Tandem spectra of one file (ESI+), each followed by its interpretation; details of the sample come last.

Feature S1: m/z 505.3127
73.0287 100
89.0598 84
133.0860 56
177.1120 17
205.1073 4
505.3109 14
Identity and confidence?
Low-mass fragments fit 133.0860 C6H13O3+, 89.0598 C4H9O2+, 73.0287 C3H5O2+. It comes off at 2.2 min.

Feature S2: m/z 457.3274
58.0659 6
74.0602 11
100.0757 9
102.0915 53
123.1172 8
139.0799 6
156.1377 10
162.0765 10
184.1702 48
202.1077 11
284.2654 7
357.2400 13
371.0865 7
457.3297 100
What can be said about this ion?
Likely formula C24H44N2O6 ([M+H]+, ion C24H45N2O6+). It comes off at 2.2 min.
Possible structures for C24H44N2O6 [M+H]+ (probability): 0.21 bis[1-(2-hydroxyethyl)-2,2,6,6-tetramethylpiperidin-4-yl], CC1(C)CC(OC(=O)C(=O)OC2CC(C)(C)N(CCO)C(C)(C)C2)CC(C)(C)N1CCO; 0.05 CCON1C(C)(C)CC(OC(=O)CCC(=O)OC2CC(C)(C)N(O)C(C)(C)C2)CC1(C)C; 0.04 CC1(C)CC(C(=O)OOC(=O)C2CC(C)(C)N(CCO)C(C)(C)C2)CC(C)(C)N1CCO; 0.70 none of these
Peaks: 58.0659 C3H8N+; 74.0602 C3H8NO+; 100.0757 C5H10NO+; 102.0915 C5H12NO+; 123.1172 C9H15+; 156.1377 C9H18NO+; 162.0765 C6H12NO4+; 184.1702 C11H22NO+; 202.1077 C9H16NO4+; 357.2400 C18H33N2O5+; 457.3297 C24H45N2O6+ (precursor)

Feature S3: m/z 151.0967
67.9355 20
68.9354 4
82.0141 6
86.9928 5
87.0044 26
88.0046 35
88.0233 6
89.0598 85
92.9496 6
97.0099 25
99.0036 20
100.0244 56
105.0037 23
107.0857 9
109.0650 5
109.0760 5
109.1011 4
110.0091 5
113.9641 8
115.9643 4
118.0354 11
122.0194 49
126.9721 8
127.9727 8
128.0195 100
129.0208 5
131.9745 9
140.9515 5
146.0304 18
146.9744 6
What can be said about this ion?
Ion formula C6H15O4+; adduct and structure open. Some main peaks are unassigned, so the spectrum may be mixed. It comes off at 2.2 min.

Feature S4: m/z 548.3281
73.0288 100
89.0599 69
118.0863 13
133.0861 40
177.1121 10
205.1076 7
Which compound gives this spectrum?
Likely formula C23H46O13 ([M+NH4]+, ion C23H50NO13+). Class: Carboxylic acids and derivatives. It comes off at 2.2 min.
Possible structures for C23H46O13 [M+NH4]+ (probability): 0.20 O=COCCOCCOCCOCCOCCOCCOCCOCCOCCOCCOCCO (in silico); 0.80 none of these
Peaks: 73.0288 C3H5O2+; 89.0599 C4H9O2+; 133.0861 C6H13O3+; 177.1121 C8H17O4+; 205.1076 C9H17O5+

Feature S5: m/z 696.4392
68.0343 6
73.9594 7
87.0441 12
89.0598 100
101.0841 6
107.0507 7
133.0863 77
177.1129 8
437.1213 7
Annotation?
Likely HO-PEG15-OH, OCCOCCOCCOCCOCCOCCOCCOCCOCCOCCOCCOCCOCCOCCOCCO (C30H62O16, [M+NH4]+). Class: Organooxygen compounds. It comes off at 2.3 min.
Possible structures for C30H62O16 [M+NH4]+ (probability): 0.88 HO-PEG15-OH, OCCOCCOCCOCCOCCOCCOCCOCCOCCOCCOCCOCCOCCOCCOCCO; 0.12 none of these
Peaks: 87.0441 C4H7O2+; 89.0598 C4H9O2+; 133.0863 C6H13O3+; 177.1129 C8H17O4+

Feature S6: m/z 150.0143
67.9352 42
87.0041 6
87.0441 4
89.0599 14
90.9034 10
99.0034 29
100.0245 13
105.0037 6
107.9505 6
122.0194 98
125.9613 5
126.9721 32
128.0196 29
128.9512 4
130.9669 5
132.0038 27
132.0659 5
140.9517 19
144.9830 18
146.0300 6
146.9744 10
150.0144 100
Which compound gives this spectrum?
Precursor loses H2O to 132.0038, CO to 122.0194. It comes off at 2.3 min.

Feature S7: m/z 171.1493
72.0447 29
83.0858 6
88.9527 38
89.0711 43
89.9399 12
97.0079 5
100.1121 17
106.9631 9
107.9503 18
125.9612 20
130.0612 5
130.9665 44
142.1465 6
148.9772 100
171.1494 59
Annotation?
Likely formula C9H18N2O ([M+H]+, ion C9H19N2O+). Some main peaks are unassigned, so the spectrum may be mixed. It comes off at 2.3 min.

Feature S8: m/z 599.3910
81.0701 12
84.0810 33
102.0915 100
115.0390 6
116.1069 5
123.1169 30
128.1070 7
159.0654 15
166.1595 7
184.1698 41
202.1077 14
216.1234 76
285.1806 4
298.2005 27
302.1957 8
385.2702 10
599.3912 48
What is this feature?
Tentative formulas, best first: C31H55N2O9+ (91% of fragment height). If C31H55N2O9+: main product ions: 385.2702 C20H37N2O5+, 302.1957 C15H28NO5+, 285.1806 C14H25N2O4+, 216.1234 C10H18NO4+, 202.1077 C9H16NO4+, 184.1698 C11H22NO+, 166.1595 C11H20N+, 159.0654 C7H11O4+, 128.1070 C7H14NO+, 123.1169 C9H15+, 116.1069 C6H14NO+, 115.0390 C5H7O3+, 102.0915 C5H12NO+, 84.0810 C5H10N+, 81.0701 C6H9+. It comes off at 2.3 min.

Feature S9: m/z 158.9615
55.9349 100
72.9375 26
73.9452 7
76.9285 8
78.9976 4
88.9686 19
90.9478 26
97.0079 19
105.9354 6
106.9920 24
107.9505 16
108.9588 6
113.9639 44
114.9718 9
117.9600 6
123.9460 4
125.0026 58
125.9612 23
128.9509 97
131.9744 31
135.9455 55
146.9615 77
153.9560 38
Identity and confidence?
Likely inorganic or metal-containing ion. It comes off at 2.4 min.

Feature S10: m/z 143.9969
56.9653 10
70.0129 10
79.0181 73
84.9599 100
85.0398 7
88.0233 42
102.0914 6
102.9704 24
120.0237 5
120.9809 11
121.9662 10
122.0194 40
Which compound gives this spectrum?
Low-mass fragments fit 79.0181 C5H3O+. It comes off at 2.4 min.

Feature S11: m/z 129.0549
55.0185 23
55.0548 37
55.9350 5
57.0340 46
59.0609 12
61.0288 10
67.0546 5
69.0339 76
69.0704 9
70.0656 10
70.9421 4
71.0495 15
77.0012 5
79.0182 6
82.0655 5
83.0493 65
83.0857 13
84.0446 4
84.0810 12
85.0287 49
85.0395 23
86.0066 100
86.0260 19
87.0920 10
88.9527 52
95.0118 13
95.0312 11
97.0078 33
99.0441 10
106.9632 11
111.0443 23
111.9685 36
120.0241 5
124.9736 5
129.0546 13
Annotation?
Precursor loses H2O to 111.0443, CH2O2 to 83.0493, C2H4O2 to 69.0339, C2H2O3 to 55.0548. Low-mass fragments fit 111.0443 C6H7O2+, 99.0441 C5H7O2+, 85.0395 C3H5N2O+, 85.0287 C4H5O2+, 83.0493 C5H7O+, 71.0495 C4H7O+, 69.0704 C5H9+, 69.0339 C4H5O+, 61.0288 C2H5O2+, 57.0340 C3H5O+, 55.0548 C4H7+. It comes off at 2.4 min.

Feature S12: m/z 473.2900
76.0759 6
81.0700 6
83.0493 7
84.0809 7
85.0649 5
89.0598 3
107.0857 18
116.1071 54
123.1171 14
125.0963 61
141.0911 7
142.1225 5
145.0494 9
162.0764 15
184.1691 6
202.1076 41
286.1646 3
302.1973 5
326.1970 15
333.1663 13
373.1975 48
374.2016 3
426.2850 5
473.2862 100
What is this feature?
Low-mass fragments fit 162.0764 C6H12NO4+, 145.0494 C6H9O4+, 142.1225 C8H16NO+, 141.0911 C8H13O2+, 125.0963 C8H13O+, 123.1171 C9H15+, 116.1071 C6H14NO+, 107.0857 C8H11+, 85.0649 C5H9O+, 84.0809 C5H10N+, 83.0493 C5H7O+, 81.0700 C6H9+, 76.0759 C3H10NO+. It comes off at 2.4 min.

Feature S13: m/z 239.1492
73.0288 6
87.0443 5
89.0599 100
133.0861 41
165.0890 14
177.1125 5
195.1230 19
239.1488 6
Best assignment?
Likely pentaethylene glycol, OCCOCCOCCOCCOCCO (C10H22O6, [M+H]+). Class: Organooxygen compounds. It comes off at 2.4 min.
Possible structures for C10H22O6 [M+H]+ (probability): 0.88 pentaethylene glycol, OCCOCCOCCOCCOCCO; 0.12 none of these
Peaks: 73.0288 C3H5O2+; 87.0443 C4H7O2+; 89.0599 C4H9O2+; 133.0861 C6H13O3+; 177.1125 C8H17O4+; 195.1230 C8H19O5+; 239.1488 C10H23O6+ (precursor)

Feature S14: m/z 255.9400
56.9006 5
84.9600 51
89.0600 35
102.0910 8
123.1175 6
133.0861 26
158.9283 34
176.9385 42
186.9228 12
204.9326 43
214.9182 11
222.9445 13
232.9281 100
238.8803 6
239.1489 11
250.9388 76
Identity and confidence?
Likely inorganic or metal-containing ion. It comes off at 2.4 min.

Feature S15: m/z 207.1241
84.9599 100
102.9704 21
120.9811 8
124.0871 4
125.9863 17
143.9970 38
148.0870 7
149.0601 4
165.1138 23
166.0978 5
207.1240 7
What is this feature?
Ion formula probably C10H15N4O+. This spectrum alone may not be enough to confirm it. Some main peaks are unassigned, so the spectrum may be mixed. It comes off at 2.4 min.

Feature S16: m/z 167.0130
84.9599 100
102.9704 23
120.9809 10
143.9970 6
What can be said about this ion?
Likely inorganic or metal-containing ion. It comes off at 2.4 min.

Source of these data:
Instrument: Q Exactive
Method: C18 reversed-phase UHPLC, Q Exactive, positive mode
Run type: blank
Title: EMP 500 Metabolomics
Repository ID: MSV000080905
